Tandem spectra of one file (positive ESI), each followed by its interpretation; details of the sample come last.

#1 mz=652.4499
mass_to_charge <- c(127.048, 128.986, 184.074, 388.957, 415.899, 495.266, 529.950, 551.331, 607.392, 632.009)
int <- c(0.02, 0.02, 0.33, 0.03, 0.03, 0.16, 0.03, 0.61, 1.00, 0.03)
label <- c(NA, NA, NA, NA, NA, "C28H41NaO4P+", NA, NA, "C36H57NaO4P+ loss of C2H7N", NA)
What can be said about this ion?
Tentative composition C38H64NNaO4P+. This scan alone may not settle the call. Confidence 0.80. Retention time: 1055 s.

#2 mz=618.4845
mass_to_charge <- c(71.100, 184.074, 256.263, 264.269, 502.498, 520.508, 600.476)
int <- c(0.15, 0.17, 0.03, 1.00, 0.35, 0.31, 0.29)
label <- c(NA, NA, NA, "C18H34N+", NA, "C34H66NO2+ loss of H3PO4", "C34H67NO5P+ loss of H2O")
What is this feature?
Probably CerP 34:1;O2, C34H68NO6P, as [M+H]+. Confidence 0.78. Retention time: 1056 s.

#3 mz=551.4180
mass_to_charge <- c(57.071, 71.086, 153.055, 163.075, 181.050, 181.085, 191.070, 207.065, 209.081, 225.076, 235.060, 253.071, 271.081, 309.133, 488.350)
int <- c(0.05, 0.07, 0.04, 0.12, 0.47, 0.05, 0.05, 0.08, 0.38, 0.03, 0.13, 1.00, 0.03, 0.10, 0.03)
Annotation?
Formula candidates: C28H60N2O6P+ (81% of fragment height). Top candidate: [M+H]+ of C28H59N2O6P. Assuming C28H60N2O6P+: peaks explained: 191.070 C11H11O3+, 163.075 C10H11O2+, 71.086 C5H11+, 57.071 C4H9+. Retention time: 1056 s.

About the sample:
Acquired on: Q Exactive
Run details: run type: standard; material: lipid standard mix
Title: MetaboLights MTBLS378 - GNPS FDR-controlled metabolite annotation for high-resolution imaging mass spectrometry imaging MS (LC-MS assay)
